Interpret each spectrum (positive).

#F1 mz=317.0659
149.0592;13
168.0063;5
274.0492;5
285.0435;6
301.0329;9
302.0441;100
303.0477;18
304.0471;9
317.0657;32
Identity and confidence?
The ion is C16H13O7+. A better scan would help confirm this. tR 5.0 min.

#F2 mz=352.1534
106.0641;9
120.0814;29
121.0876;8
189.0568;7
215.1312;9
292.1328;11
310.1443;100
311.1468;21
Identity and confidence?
Precursor loses C2H4O2 to 292.1328. Low-mass fragments fit 120.0814 C8H10N+. Candidate ion formulas, none certain: C21H22NO4+ (70% of fragment height). tR 5.3 min.

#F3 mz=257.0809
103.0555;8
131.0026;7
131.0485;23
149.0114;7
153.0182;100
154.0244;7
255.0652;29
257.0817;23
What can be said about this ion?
Tentatively Pinocembrin, O=C1CC(c2ccccc2)Oc2cc(O)cc(O)c21 (C15H12O4, [M+H]+). tR 5.7 min.
Peaks:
- 131.0485 C9H7O+
- 153.0182 C7H5O4+
- 257.0817 C15H13O4+ precursor
Structure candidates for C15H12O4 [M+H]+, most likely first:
- 56% Pinocembrin, O=C1CC(c2ccccc2)Oc2cc(O)cc(O)c21
- 14% Pinocembrin chalcone, O=C(C=Cc1ccccc1)c1c(O)cc(O)cc1O
- 30% other

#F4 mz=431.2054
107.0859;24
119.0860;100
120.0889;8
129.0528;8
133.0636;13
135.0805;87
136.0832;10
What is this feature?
Ion formula probably C24H31O7+. tR 6.3 min.
Peaks:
- 107.0859 C8H11+
- 119.0860 C9H11+
- 135.0805 C9H11O+

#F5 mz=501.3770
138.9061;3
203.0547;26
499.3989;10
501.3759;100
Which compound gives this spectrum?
Ion formula probably C26H54NaO7+. Another ion of the same compound would help confirm this. tR 8.5 min.

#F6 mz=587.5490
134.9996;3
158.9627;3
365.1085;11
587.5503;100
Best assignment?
The ion is C36H72N2NaO2+. Another ion of the same compound would help confirm this. tR 13.1 min.

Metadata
Source given for the study: food fermentation metagenome
Mass spectrometer: maXis
Method: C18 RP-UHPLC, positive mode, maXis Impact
Material: honey
Food item: turkish honey; trader joes brand; UPC 00533829
Extract: ethanol
Project: GFOP - Food - Plate6 chocolate tea egg
Repository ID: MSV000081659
